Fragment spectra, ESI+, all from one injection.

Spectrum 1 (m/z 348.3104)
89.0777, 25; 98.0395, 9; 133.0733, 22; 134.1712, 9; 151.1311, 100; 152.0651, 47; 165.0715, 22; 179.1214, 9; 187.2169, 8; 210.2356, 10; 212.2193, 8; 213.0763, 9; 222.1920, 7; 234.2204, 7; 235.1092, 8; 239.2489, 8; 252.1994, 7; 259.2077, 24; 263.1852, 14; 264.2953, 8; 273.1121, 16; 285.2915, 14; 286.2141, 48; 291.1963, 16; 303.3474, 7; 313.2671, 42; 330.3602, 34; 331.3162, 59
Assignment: Tentative composition C19H42NO4+. A better scan would help confirm this. Some main peaks are unassigned, so the spectrum may be mixed. Retention 25.2 min.

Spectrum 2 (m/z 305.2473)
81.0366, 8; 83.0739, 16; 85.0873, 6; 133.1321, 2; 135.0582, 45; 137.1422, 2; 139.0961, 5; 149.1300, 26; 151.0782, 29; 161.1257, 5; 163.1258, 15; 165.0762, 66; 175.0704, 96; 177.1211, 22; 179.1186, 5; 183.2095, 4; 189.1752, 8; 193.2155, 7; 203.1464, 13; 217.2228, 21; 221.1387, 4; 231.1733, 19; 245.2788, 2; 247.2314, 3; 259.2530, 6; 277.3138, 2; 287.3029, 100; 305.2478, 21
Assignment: Tentative composition C20H33O2+. Some main peaks are unassigned, so the spectrum may be mixed. Retention 26.0 min.

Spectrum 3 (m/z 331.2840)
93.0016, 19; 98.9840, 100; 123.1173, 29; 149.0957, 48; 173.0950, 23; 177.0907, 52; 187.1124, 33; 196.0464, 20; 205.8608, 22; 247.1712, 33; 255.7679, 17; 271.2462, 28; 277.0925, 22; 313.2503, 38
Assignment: Tentative composition C19H39O4+. Retention 25.1 min.

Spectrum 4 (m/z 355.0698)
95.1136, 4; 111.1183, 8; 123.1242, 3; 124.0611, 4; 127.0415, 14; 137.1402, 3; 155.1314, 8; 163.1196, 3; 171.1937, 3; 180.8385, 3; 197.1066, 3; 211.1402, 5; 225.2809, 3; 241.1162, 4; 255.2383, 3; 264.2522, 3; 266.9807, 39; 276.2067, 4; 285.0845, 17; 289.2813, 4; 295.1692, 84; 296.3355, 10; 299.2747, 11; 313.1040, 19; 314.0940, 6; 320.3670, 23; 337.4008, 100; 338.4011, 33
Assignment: Reads as siloxane background ion. A better scan would help confirm this. (p = 0.93). Retention 25.3 min.

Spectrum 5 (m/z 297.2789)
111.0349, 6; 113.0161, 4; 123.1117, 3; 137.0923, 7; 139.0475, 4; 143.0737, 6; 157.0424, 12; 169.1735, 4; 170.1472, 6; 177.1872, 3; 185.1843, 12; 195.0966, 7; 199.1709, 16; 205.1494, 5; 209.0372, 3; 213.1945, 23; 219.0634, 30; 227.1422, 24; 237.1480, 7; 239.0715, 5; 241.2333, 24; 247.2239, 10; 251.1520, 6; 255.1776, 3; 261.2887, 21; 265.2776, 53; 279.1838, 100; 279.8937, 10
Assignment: Tentative composition C19H37O2+. A better scan would help confirm this. Some main peaks are unassigned, so the spectrum may be mixed. Retention 25.7 min.

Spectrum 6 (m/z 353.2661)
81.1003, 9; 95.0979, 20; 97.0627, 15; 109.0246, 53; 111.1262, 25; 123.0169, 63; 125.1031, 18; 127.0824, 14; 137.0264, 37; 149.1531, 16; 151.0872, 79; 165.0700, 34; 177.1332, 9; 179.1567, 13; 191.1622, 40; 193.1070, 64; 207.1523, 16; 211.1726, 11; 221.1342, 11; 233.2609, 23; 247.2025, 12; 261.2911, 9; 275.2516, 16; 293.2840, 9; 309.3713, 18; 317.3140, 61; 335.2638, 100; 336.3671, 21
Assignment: Tentative composition C19H38NaO4+. This ion alone may not settle the call. Retention 25.1 min.

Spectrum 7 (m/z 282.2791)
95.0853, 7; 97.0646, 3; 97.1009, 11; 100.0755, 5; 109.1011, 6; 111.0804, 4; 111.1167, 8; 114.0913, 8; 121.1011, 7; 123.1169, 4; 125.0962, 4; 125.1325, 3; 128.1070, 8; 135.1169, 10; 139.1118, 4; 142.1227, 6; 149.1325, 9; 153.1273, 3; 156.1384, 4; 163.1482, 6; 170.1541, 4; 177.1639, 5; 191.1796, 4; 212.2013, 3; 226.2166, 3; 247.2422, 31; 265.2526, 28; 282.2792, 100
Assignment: A weak lead: FA 18:1 amide, C18H35NO, [M+H]+. (p = 0.53). Retention 25.5 min.
Peak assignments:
282.2792 C18H36NO+ (precursor)
265.2526 C18H33O+ loss of NH3
247.2422 C18H31+ loss of H2O + NH3
226.2166 C14H28NO+ loss of C4H8
212.2013 C13H26NO+ loss of C5H10
170.1541 C10H20NO+
156.1384 C9H18NO+
153.1273 C10H17O+
149.1325 C11H17+
142.1227 C8H16NO+
139.1118 C9H15O+
135.1169 C10H15+
128.1070 C7H14NO+
125.1325 C9H17+
125.0962 C8H13O+
123.1169 C9H15+
121.1011 C9H13+
114.0913 C6H12NO+
111.1167 C8H15+
111.0804 C7H11O+
109.1011 C8H13+
100.0755 C5H10NO+
97.1009 C7H13+
97.0646 C6H9O+
95.0853 C7H11+

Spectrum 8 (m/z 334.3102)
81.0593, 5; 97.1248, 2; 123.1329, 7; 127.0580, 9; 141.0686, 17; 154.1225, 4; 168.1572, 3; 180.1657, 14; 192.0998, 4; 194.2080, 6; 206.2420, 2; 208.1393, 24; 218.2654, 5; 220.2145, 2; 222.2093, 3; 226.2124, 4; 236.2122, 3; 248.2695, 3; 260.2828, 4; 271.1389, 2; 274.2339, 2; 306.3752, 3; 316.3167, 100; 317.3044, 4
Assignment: Ion formula C22H40NO+; adduct and structure open. A better scan would help confirm this. Some main peaks are unassigned, so the spectrum may be mixed. Retention 25.7 min.

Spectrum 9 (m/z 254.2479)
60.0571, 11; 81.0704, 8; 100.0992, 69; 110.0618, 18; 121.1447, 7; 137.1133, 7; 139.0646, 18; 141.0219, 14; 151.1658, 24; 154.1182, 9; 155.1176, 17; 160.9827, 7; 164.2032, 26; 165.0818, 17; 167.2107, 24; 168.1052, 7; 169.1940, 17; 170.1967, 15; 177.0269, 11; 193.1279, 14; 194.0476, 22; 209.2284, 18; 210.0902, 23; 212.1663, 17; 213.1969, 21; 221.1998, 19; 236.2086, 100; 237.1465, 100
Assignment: Tentative composition C16H32NO+. Some main peaks are unassigned, so the spectrum may be mixed. Retention 25.7 min.

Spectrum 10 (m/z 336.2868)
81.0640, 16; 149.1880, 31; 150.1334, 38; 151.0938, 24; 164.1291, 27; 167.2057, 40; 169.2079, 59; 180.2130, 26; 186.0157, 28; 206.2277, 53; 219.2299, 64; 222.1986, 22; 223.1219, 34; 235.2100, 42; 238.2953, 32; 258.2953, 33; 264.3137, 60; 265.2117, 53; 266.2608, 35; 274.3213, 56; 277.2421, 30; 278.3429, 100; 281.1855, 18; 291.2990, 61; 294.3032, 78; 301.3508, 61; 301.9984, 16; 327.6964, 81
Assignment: Ion formula C19H39NNaO2+; adduct and structure open. This ion alone may not settle the call. Retention 25.7 min.

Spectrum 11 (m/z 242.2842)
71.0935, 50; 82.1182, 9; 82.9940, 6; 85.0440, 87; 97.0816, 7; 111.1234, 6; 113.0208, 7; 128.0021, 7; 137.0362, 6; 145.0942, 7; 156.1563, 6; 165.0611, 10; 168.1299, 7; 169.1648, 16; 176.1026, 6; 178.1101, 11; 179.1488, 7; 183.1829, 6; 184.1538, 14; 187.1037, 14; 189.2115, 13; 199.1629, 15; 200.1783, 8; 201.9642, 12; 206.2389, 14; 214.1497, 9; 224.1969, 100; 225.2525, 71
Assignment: Tentative composition C16H36N+. Some main peaks are unassigned, so the spectrum may be mixed. Retention 25.8 min.

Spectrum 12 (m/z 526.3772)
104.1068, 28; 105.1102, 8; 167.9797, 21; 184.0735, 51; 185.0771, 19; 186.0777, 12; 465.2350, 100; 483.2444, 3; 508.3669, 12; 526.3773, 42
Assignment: Ion formula C26H55NO7P+; adduct and structure open. The selected precursor is its M+2 isotope peak. Retention 25.0 min.

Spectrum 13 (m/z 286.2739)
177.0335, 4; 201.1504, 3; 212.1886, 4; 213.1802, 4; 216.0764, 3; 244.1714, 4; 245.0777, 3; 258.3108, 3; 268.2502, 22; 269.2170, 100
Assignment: Tentative composition C17H36NO2+. Some main peaks are unassigned, so the spectrum may be mixed. Retention 25.7 min.

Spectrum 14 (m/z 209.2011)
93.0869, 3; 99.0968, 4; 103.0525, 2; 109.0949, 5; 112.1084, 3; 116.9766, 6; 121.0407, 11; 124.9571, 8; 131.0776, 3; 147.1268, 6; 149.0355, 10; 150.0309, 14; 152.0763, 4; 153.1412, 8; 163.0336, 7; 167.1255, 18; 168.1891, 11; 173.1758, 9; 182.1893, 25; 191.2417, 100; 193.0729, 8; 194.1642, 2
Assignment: Precursor loses HCN to 182.1893. No formula scored well. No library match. Retention 25.6 min.

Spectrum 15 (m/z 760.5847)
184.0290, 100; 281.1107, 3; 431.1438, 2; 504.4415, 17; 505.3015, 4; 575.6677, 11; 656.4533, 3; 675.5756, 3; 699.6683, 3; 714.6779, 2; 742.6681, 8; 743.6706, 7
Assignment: Probably PC 34:1, C42H82NO8P, as [M+H]+. (p = 0.75). Retention 25.0 min.
Peak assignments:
504.4415 C32H58NO3+
184.0290 C8H9O3P+•

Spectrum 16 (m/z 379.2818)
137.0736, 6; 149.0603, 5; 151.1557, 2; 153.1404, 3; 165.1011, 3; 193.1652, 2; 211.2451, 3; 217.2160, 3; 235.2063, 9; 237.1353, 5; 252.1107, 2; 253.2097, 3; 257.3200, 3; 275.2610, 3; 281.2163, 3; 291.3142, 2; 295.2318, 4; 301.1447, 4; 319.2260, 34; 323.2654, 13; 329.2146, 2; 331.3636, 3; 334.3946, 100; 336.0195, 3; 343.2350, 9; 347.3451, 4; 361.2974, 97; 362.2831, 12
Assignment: Ion formula C21H40NaO4+; adduct and structure open. This ion alone may not settle the call. Retention 25.9 min.

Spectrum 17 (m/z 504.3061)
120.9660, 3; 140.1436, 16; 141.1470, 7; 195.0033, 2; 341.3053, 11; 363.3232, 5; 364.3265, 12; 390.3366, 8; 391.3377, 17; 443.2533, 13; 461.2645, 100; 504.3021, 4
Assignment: A weak lead: LPE 18:0, C23H48NO7P, [M+Na]+. (p = 0.65). Retention 24.9 min.
Peak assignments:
504.3021 C23H48NNaO7P+ (precursor)
461.2645 C21H43NaO7P+ loss of C2H5N
443.2533 C21H41NaO6P+ loss of C2H7NO
363.3232 C22H44NaO2+
341.3053 C21H41O3+
140.1436 C9H18N+

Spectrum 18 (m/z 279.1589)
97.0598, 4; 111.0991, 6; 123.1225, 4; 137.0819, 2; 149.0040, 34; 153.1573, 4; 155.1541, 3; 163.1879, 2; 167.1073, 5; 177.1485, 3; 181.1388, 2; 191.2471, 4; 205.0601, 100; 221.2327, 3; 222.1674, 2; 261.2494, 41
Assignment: Ion formula C16H23O4+; adduct and structure open. A better scan would help confirm this. Some main peaks are unassigned, so the spectrum may be mixed. Retention 25.5 min.

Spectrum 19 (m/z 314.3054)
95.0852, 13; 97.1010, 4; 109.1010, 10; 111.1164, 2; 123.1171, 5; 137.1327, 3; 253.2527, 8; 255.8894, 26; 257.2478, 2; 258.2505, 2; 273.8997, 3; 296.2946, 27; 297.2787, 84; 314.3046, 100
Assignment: Tentatively Heptadecanoyl Ethanolamide, CCCCCCCCCCCCCCCCC(=O)NCCO or a related isomer (C19H39NO2, [M+H]+). Likely class: Organonitrogen compounds. (p = 0.67). Retention 25.8 min.
Candidates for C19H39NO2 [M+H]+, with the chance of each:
67% Heptadecanoyl Ethanolamide, CCCCCCCCCCCCCCCCC(=O)NCCO
33% other
Peak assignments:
314.3046 C19H40NO2+ (precursor)
297.2787 C19H37O2+ loss of NH3
296.2946 C19H38NO+ loss of H2O
253.2527 C17H33O+ loss of C2H7NO
123.1171 C9H15+
109.1010 C8H13+
97.1010 C7H13+
95.0852 C7H11+

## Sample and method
Species: Homo sapiens
MS platform: LTQ Orbitrap Velos
Time: 36 h
Material: primary lung fibroblasts
Treatment: mock infection (no virus)
Method: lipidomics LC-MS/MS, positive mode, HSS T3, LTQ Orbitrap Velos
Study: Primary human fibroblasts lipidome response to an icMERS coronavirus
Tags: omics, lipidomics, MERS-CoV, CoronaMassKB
